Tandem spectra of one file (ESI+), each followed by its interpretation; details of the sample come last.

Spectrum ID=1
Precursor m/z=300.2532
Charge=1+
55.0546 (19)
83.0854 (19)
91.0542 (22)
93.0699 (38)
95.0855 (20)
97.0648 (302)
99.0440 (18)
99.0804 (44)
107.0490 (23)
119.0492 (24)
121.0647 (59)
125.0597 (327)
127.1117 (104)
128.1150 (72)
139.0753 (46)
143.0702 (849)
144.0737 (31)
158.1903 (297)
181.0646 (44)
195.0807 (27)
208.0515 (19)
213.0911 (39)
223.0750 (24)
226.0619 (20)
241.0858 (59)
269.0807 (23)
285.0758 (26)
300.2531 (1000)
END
C17H34NO3+; most likely C17H33NO3 as [M+H]+. No structure assigned. (p = 0.83). RT 245 s.
Possible structures for C17H33NO3 [M+H]+ (probability): 7-(decylamino)-7-oxoheptanoic acid, CCCCCCCCCCNC(=O)CCCCCC(=O)O (38%) | none of these (62%)
Fragment ions: 93.0699 = C7H9+ | 97.0648 = C6H9O+ | 99.0804 = C6H11O+ | 121.0647 = C8H9O+ | 125.0597 = C7H9O2+ | 127.1117 = C8H15O+ | 139.0753 = C8H11O2+ | 143.0702 = C7H11O3+ | 158.1903 = C10H24N+ | 300.2531 = C17H34NO3+ (precursor)

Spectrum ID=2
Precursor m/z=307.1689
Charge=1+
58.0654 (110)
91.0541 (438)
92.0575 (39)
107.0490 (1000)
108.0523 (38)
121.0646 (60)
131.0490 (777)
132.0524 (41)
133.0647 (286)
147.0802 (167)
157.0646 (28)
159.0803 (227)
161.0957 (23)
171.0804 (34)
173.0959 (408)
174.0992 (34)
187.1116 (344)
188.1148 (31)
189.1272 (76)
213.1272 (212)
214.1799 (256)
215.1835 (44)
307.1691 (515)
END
Composition C21H23O2+; not identified further. This scan alone may not settle the call. (p = 0.95). RT 243 s.
Fragment ions: 91.0541 = C7H7+ | 107.0490 = C7H7O+ | 121.0646 = C8H9O+ | 131.0490 = C9H7O+ | 133.0647 = C9H9O+ | 147.0802 = C10H11O+ | 159.0803 = C11H11O+ | 173.0959 = C12H13O+ | 187.1116 = C13H15O+ | 189.1272 = C13H17O+ | 213.1272 = C15H17O+ loss of C6H6O | 307.1691 = C21H23O2+ (precursor)

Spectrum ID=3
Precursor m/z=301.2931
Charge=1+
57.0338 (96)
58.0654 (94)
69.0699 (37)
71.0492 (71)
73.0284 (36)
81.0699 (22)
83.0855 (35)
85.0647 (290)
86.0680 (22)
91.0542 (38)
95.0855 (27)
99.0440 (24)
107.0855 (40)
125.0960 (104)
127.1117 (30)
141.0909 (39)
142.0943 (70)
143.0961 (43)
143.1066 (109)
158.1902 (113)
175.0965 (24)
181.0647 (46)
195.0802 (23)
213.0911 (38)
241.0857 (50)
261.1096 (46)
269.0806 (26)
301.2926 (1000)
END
Low-mass fragments fit 99.0440 C5H7O2+, 95.0855 C7H11+, 91.0542 C7H7+, 85.0647 C5H9O+, 83.0855 C6H11+, 81.0699 C6H9+, 73.0284 C3H5O2+, 71.0492 C4H7O+, 69.0699 C5H9+, 58.0654 C3H8N+, 57.0338 C3H5O+. RT 262 s.

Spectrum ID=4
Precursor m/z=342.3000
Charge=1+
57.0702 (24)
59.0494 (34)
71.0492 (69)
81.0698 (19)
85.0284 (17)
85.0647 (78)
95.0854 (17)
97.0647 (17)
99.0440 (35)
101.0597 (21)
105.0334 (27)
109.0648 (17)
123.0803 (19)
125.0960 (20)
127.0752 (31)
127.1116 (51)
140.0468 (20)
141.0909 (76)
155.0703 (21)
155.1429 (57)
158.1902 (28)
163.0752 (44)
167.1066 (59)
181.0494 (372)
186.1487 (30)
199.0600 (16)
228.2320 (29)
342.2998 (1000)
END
Tentative composition C20H40NO3+. The call may need more than this one scan. RT 252 s.

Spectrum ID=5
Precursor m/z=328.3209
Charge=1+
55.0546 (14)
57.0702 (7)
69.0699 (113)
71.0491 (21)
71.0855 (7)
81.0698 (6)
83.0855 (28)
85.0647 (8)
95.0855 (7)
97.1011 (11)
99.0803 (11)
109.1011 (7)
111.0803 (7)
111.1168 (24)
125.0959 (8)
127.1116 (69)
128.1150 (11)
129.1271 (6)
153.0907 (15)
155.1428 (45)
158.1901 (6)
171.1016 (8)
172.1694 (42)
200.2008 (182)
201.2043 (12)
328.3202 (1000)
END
Tentative composition C20H42NO2+. The call may need more than this one scan. (p = 0.52). RT 258 s.
Fragment ions: 55.0546 = C4H7+ | 69.0699 = C5H9+ | 71.0491 = C4H7O+ | 83.0855 = C6H11+ | 85.0647 = C5H9O+ | 97.1011 = C7H13+ | 99.0803 = C6H11O+ | 111.1168 = C8H15+ | 125.0959 = C8H13O+ | 127.1116 = C8H15O+ | 155.1428 = C10H19O+ | 172.1694 = C10H22NO+ | 200.2008 = C12H26NO+ | 328.3202 = C20H42NO2+ (precursor)

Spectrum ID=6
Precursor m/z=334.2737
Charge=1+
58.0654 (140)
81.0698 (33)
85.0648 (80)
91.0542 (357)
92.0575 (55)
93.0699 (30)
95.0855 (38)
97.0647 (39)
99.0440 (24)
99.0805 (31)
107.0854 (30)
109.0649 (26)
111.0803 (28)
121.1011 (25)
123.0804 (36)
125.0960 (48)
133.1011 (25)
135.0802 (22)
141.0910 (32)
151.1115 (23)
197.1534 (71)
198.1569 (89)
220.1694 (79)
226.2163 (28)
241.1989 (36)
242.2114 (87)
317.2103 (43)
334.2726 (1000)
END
Tentative composition C21H36NO2+. (p = 0.87). RT 253 s.
Fragment ions: 58.0654 = C3H8N+ | 81.0698 = C6H9+ | 85.0648 = C5H9O+ | 91.0542 = C7H7+ | 93.0699 = C7H9+ | 95.0855 = C7H11+ | 97.0647 = C6H9O+ | 99.0440 = C5H7O2+ | 99.0805 = C6H11O+ | 107.0854 = C8H11+ | 109.0649 = C7H9O+ | 111.0803 = C7H11O+ | 121.1011 = C9H13+ | 123.0804 = C8H11O+ | 125.0960 = C8H13O+ | 133.1011 = C10H13+ | 135.0802 = C9H11O+ | 141.0910 = C8H13O2+ | 151.1115 = C10H15O+ | 197.1534 = C12H21O2+ | 220.1694 = C14H22NO+ | 226.2163 = C14H28NO+ | 242.2114 = C14H28NO2+ loss of C7H8 | 334.2726 = C21H36NO2+ (precursor)

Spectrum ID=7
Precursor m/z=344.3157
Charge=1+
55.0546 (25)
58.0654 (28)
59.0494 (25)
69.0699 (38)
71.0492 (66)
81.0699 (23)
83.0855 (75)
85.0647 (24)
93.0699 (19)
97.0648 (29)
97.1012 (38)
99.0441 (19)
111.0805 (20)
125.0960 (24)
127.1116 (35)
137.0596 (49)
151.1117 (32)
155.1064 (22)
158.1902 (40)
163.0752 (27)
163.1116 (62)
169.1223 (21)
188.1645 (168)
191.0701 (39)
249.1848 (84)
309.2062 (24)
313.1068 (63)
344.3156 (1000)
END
Tentative composition C20H42NO3+. (p = 0.86). RT 264 s.
Fragment ions: 55.0546 = C4H7+ | 58.0654 = C3H8N+ | 59.0494 = C3H7O+ | 69.0699 = C5H9+ | 71.0492 = C4H7O+ | 81.0699 = C6H9+ | 83.0855 = C6H11+ | 85.0647 = C5H9O+ | 93.0699 = C7H9+ | 97.0648 = C6H9O+ | 97.1012 = C7H13+ | 99.0441 = C5H7O2+ | 111.0805 = C7H11O+ | 125.0960 = C8H13O+ | 127.1116 = C8H15O+ | 151.1117 = C10H15O+ | 155.1064 = C9H15O2+ | 158.1902 = C10H24N+ | 163.1116 = C11H15O+ | 169.1223 = C10H17O2+ | 188.1645 = C10H22NO2+ | 344.3156 = C20H42NO3+ (precursor)

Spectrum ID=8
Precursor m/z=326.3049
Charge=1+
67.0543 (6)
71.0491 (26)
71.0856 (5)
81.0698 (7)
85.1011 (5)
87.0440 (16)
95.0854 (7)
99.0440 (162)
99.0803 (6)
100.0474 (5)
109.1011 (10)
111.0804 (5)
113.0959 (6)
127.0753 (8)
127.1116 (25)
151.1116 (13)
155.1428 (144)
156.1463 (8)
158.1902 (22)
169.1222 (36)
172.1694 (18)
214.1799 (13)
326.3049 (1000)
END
Tentative composition C20H40NO2+. (p = 0.78). RT 279 s.
Fragment ions: 71.0491 = C4H7O+ | 81.0698 = C6H9+ | 87.0440 = C4H7O2+ | 95.0854 = C7H11+ | 99.0440 = C5H7O2+ | 109.1011 = C8H13+ | 127.0753 = C7H11O2+ | 127.1116 = C8H15O+ | 151.1116 = C10H15O+ | 155.1428 = C10H19O+ | 158.1902 = C10H24N+ | 169.1222 = C10H17O2+ | 172.1694 = C10H22NO+ | 214.1799 = C12H24NO2+ | 326.3049 = C20H40NO2+ (precursor)

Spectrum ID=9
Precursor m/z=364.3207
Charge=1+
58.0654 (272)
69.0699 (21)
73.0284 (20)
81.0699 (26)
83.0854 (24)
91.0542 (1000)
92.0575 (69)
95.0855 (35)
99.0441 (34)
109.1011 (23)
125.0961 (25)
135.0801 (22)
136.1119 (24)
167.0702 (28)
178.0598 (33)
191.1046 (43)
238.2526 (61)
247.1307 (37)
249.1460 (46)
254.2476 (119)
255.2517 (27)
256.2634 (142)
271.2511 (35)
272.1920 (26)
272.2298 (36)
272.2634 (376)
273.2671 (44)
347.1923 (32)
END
Low-mass fragments fit 91.0542 C7H7+, 58.0654 C3H8N+. RT 248 s.

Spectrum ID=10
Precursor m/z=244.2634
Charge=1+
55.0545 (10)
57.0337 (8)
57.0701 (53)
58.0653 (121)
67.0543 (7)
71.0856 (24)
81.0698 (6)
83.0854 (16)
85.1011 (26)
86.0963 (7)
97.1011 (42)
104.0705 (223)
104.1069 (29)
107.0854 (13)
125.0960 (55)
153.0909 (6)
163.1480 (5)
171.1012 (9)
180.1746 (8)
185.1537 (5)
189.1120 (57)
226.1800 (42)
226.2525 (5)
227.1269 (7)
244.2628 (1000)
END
C15H34NO+; most likely C15H33NO as [M+H]+. No structure assigned. RT 276 s.

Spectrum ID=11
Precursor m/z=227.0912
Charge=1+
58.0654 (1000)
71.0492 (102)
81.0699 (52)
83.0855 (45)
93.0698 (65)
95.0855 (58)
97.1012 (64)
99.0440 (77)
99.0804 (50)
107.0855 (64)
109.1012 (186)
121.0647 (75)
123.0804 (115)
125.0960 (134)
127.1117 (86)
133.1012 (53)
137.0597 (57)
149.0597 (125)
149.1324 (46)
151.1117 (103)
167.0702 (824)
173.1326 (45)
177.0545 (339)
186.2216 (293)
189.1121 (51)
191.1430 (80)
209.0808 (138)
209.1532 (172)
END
C11H15O5+; most likely C11H14O5 as [M+H]+. No structure assigned. (p = 1.00). RT 284 s.
Possible structures for C11H14O5 [M+H]+ (probability): Genipin, COC(=O)C1=COC(O)C2C(CO)=CCC12 (44%) | COC(=O)C1=COC(O)C2C1CC1OC12C (5%) | none of these (51%)
Fragment ions: 71.0492 = C4H7O+ | 81.0699 = C6H9+ | 83.0855 = C6H11+ | 93.0698 = C7H9+ | 95.0855 = C7H11+ | 97.1012 = C7H13+ | 99.0440 = C5H7O2+ | 99.0804 = C6H11O+ | 107.0855 = C8H11+ | 109.1012 = C8H13+ | 121.0647 = C8H9O+ | 123.0804 = C8H11O+ | 125.0960 = C8H13O+ | 127.1117 = C8H15O+ loss of C3O4 | 137.0597 = C8H9O2+ loss of C3H6O3 | 149.0597 = C9H9O2+ loss of C2H6O3 | 167.0702 = C9H11O3+ loss of C2H4O2 | 177.0545 = C10H9O3+ loss of CH6O2 | 209.0808 = C11H13O4+ loss of H2O

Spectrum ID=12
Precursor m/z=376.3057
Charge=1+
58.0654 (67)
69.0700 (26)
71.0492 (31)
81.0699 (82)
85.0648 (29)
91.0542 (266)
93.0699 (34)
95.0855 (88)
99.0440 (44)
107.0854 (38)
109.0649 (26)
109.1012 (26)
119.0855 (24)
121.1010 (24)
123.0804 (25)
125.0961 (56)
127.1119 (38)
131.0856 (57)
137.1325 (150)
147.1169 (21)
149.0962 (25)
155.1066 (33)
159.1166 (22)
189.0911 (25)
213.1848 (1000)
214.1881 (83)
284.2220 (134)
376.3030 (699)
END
Ranked ion formulas (unconfirmed): C20H42NO5+, score 0.66. Under C20H42NO5+: fragment formulas: 213.1848 C13H25O2+, 137.1325 C10H17+, 131.0856 C10H11+, 125.0961 C8H13O+, 99.0440 C5H7O2+, 95.0855 C7H11+, 91.0542 C7H7+, 81.0699 C6H9+. RT 283 s.

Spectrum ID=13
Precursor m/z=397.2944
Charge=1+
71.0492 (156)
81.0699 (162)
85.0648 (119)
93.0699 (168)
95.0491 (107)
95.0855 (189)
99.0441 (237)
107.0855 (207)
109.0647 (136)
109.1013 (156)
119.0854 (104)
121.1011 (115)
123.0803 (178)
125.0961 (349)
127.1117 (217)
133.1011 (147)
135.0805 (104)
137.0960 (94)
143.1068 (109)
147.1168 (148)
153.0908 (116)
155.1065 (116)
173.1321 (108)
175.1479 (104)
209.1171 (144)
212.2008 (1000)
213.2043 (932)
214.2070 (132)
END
C23H41O5+; most likely C23H40O5 as [M+H]+. No structure assigned. (p = 0.83). RT 266 s.
Fragment ions: 71.0492 = C4H7O+ | 81.0699 = C6H9+ | 85.0648 = C5H9O+ | 93.0699 = C7H9+ | 95.0491 = C6H7O+ | 95.0855 = C7H11+ | 99.0441 = C5H7O2+ | 107.0855 = C8H11+ | 109.0647 = C7H9O+ | 109.1013 = C8H13+ | 119.0854 = C9H11+ | 121.1011 = C9H13+ | 123.0803 = C8H11O+ | 125.0961 = C8H13O+ | 127.1117 = C8H15O+ | 133.1011 = C10H13+ | 135.0805 = C9H11O+ | 137.0960 = C9H13O+ | 143.1068 = C8H15O2+ | 147.1168 = C11H15+ | 153.0908 = C9H13O2+ | 155.1065 = C9H15O2+ | 173.1321 = C13H17+ | 175.1479 = C13H19+ | 209.1171 = C12H17O3+

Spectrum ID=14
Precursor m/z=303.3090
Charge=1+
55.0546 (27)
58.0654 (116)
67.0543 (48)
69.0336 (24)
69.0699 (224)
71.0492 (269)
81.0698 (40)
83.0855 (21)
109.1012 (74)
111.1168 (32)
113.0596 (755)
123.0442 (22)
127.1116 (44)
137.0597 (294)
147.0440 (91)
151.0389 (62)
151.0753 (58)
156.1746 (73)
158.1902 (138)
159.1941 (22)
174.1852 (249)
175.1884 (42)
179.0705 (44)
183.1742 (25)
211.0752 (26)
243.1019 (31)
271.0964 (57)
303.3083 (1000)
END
Low-mass fragments fit 81.0698 C6H9+, 71.0492 C4H7O+, 69.0699 C5H9+, 67.0543 C5H7+, 58.0654 C3H8N+. RT 256 s.

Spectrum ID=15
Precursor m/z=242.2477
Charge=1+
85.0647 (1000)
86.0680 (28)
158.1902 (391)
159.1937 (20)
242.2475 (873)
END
C15H32NO+; most likely C15H31NO as [M+H]+. No structure assigned. (p = 0.83). RT 250 s.
Fragment ions: 85.0647 = C5H9O+ | 158.1902 = C10H24N+ loss of C5H8O | 242.2475 = C15H32NO+ (precursor)

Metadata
Source given for the study: built environment
Mass spectrometer: Q Exactive
Study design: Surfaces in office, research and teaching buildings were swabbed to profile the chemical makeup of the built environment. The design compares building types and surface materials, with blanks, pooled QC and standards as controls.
Surface location: garbage_can
Extract: 50% ethanol
Setting: research building
Material: metal surface swab
Method: C18 positive ESI Q Exactive Plus
Project: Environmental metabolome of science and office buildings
Tags: built environment
Repository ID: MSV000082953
